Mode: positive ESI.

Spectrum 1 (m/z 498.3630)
89.0593  100.0 (C4H9O2+) / 133.0856  87.5 (C6H13O3+) / 225.1845  24.9 (C14H25O2+) / 163.1478  21.9 (C12H19+) / 283.1745  19.7 (C12H27O7+) / 177.1118  17.7 (C8H17O4+) / 103.0387  11.8 (C4H7O3+) / 101.0591  10.3 (C5H9O2+) / 196.1327  9.4 (C11H18NO2+) / 181.1582  7.5 (C12H21O+).
Best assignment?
C24H52NO9+; most likely C24H48O9 as [M+NH4]+. No structure assigned. (p = 0.86). Retention 865 s.

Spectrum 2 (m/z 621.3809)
621.3813  100.0 (C29H58NaO12+ precursor) / 563.3760  18.2 / 564.3801  5.2 / 429.2446  3.7 (C20H38NaO8+ (loss of C9H20O4)) / 371.2044  3.6 (C17H32NaO7+) / 549.3611  3.3 / 505.3380  2.8 / 487.2806  1.8 / 447.2938  1.5 (C23H43O8+ (loss of C6H15NaO4)) / 389.2527  1.4 (C20H37O7+).
Identity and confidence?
Ion formula probably C29H58NaO12+. (p = 0.69). Retention 871 s.
Possible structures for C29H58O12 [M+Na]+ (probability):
- CC(O)COC(C)COC(C)COC(C)COC(C)COC(C)COC(C)COC(C)COC(C)COCC(=O)O (in silico) 9%
- CC(CO)OCC(C)OCC(C)OCC(C)OCC(C)OCC(C)OCC(C)OCC(C)OCC(C)OCC(=O)O (in silico) 5%
- none of these 86%

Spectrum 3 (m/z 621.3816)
621.3806  100.0 (C29H58NaO12+ precursor) / 563.3750  22.0 (C27H56NaO10+ (loss of C2H2O2)) / 564.3808  4.3 / 505.3326  3.6 (C24H50NaO9+ (loss of C5H8O3)) / 429.2463  2.5 (C20H38NaO8+ (loss of C9H20O4)) / 371.2040  2.5 (C17H32NaO7+) / 149.0230  2.4 (C8H5O3+) / 487.2866  1.9 (C23H44NaO9+ (loss of C6H14O3)) / 447.2933  1.7 / 549.3613  1.5.
What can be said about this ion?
Ion formula probably C29H58NaO12+. (p = 0.69). Retention 890 s.
Possible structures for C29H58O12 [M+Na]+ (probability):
- CC(O)COC(C)COC(C)COC(C)COC(C)COC(C)COC(C)COC(C)COC(C)COCC(=O)O (in silico) 9%
- CC(CO)OCC(C)OCC(C)OCC(C)OCC(C)OCC(C)OCC(C)OCC(C)OCC(C)OCC(=O)O (in silico) 5%
- none of these 86%

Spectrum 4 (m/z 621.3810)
621.3811  100.0 (C29H58NaO12+ precursor) / 563.3754  18.3 (C27H56NaO10+ (loss of C2H2O2)) / 564.3789  5.0 / 371.2035  3.7 (C17H32NaO7+) / 429.2441  3.5 (C20H38NaO8+ (loss of C9H20O4)) / 505.3359  2.3 (C26H49O9+ (loss of C3H9NaO3)) / 487.2838  2.3 / 461.1789  1.9 / 447.2953  1.8 (C23H43O8+ (loss of C6H15NaO4)) / 389.2501  1.7 (C18H38NaO7+).
What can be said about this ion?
Ion formula probably C29H58NaO12+. (p = 0.69). Retention 873 s.
Possible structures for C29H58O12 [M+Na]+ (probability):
- CC(O)COC(C)COC(C)COC(C)COC(C)COC(C)COC(C)COC(C)COC(C)COCC(=O)O (in silico) 9%
- CC(CO)OCC(C)OCC(C)OCC(C)OCC(C)OCC(C)OCC(C)OCC(C)OCC(C)OCC(=O)O (in silico) 5%
- none of these 86%

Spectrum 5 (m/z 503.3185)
319.1362  100.0 (C12H24NaO8+ (loss of C12H24O)) / 485.3083  62.2 (C24H46NaO8+ (loss of H2O)) / 503.3190  39.9 (C24H48NaO9+ precursor) / 486.3117  15.3 / 320.1395  11.0.
What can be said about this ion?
C24H48NaO9+; most likely C24H48O9 as [M+Na]+. No structure assigned. (p = 0.83). Retention 876 s.

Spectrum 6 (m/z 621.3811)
621.3814  100.0 (C29H58NaO12+ precursor) / 563.3755  23.1 (C27H56NaO10+ (loss of C2H2O2)) / 564.3797  7.0 / 429.2448  3.8 (C20H38NaO8+ (loss of C9H20O4)) / 371.2039  3.8 (C17H32NaO7+) / 505.3368  2.7 (C26H49O9+ (loss of C3H9NaO3)) / 487.2809  2.7 / 149.0224  1.8 (C8H5O3+) / 389.2513  1.7 / 331.1700  1.5.
Identity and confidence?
Ion formula probably C29H58NaO12+. (p = 0.69). Retention 889 s.
Possible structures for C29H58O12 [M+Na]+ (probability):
- CC(O)COC(C)COC(C)COC(C)COC(C)COC(C)COC(C)COC(C)COC(C)COCC(=O)O (in silico) 9%
- CC(CO)OCC(C)OCC(C)OCC(C)OCC(C)OCC(C)OCC(C)OCC(C)OCC(C)OCC(=O)O (in silico) 5%
- none of these 86%

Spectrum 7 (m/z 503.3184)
503.3185  100.0 (C24H48NaO9+ precursor) / 305.1567  23.9 (C12H26NaO7+ (loss of C12H22O2)) / 319.1360  18.0 (C12H24NaO8+ (loss of C12H24O)) / 485.3078  10.1 (C24H46NaO8+ (loss of H2O)).
Annotation?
C24H48NaO9+; most likely C24H48O9 as [M+Na]+. No structure assigned. A better scan would help confirm this. (p = 0.78). Retention 865 s.

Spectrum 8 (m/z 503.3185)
503.3186  100.0 (C24H48NaO9+ precursor) / 305.1567  25.1 (C12H26NaO7+ (loss of C12H22O2)) / 319.1359  11.3 (C12H24NaO8+ (loss of C12H24O)) / 485.3081  6.2 (C24H46NaO8+ (loss of H2O)).
Identity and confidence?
C24H48NaO9+; most likely C24H48O9 as [M+Na]+. No structure assigned. A better scan would help confirm this. (p = 0.78). Retention 864 s.

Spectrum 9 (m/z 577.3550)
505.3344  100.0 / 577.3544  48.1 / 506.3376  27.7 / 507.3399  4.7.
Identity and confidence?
C27H54NaO11+; most likely C27H54O11 as [M+Na]+. No structure assigned. A better scan would help confirm this. (p = 0.81). Retention 863 s.
Possible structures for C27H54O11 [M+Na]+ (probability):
- CC(O)COC(C)COC(C)COC(C)COC(C)COC(C)COC(C)COC(C)COCCC(=O)O 23%
- CCCCCCCCOCCOCCOCCOCCOCCOCCOCCOCCOCCC(=O)O 22%
- none of these 55%

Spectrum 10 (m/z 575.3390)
503.3186  100.0 (C24H48NaO9+ (loss of C3H4O2)) / 575.3396  43.1 (C27H52NaO11+ precursor) / 504.3218  24.1.
What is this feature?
Ion formula probably C27H52NaO11+. Another ion of the same compound would help confirm this. (p = 0.74). Retention 887 s.

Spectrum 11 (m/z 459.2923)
275.1101  100.0 (C10H20NaO7+ (loss of C12H24O)) / 441.2823  81.6 (C22H42NaO7+ (loss of H2O)) / 459.2928  29.2 (C22H44NaO8+ precursor) / 442.2856  18.9 / 276.1136  9.2.
Identity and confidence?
C22H44NaO8+; most likely C22H44O8 as [M+Na]+. No structure assigned. (p = 0.85). Retention 867 s.

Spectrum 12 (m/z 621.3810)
621.3818  100.0 (C29H58NaO12+ precursor) / 563.3763  19.3 / 564.3800  5.9 / 371.2037  4.0 (C17H32NaO7+) / 429.2433  3.6 / 505.3362  2.8 (C26H49O9+ (loss of C3H9NaO3)) / 487.2851  2.3 / 331.2086  1.7 (C15H32NaO6+) / 389.2509  1.7 (C18H38NaO7+) / 273.0942  1.7 (C10H18NaO7+).
Annotation?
Ion formula probably C29H58NaO12+. (p = 0.69). Retention 880 s.
Possible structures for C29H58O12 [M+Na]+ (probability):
- CC(O)COC(C)COC(C)COC(C)COC(C)COC(C)COC(C)COC(C)COC(C)COCC(=O)O (in silico) 9%
- CC(CO)OCC(C)OCC(C)OCC(C)OCC(C)OCC(C)OCC(C)OCC(C)OCC(C)OCC(=O)O (in silico) 5%
- none of these 86%

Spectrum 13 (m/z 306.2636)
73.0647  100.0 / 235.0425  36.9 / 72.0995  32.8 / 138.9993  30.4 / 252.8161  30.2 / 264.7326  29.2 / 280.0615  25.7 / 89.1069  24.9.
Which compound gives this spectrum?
Ion formula probably C16H36NO4+. Retention 893 s.

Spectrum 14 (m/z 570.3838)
131.0701  100.0 (C6H11O3+) / 59.0489  45.1 (C3H7O+) / 103.0751  16.6 (C5H11O2+) / 115.0751  9.7 (C6H11O2+) / 103.0387  6.9 (C4H7O3+) / 117.0907  6.4 (C6H13O2+) / 133.0857  4.2 (C6H13O3+).
Best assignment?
Ion formula probably C27H56NO11+. (p = 0.76). Retention 888 s.

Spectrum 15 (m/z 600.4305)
131.0701  100.0 (C6H11O3+) / 59.0489  45.8 (C3H7O+) / 103.0751  17.6 (C5H11O2+) / 117.0911  8.5 (C6H13O2+) / 149.0225  4.6 (C8H5O3+).
What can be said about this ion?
C29H62NO11+; most likely C29H58O11 as [M+NH4]+. No structure assigned. (p = 0.78). Retention 866 s.

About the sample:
Source given for the study: environmental samples
Acquired on: Q Exactive
Preparation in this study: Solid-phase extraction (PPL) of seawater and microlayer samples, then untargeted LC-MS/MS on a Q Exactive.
This injection: extract: solid-phase extraction (PPL); material: filter; setting: seaspray mesocosm
Project: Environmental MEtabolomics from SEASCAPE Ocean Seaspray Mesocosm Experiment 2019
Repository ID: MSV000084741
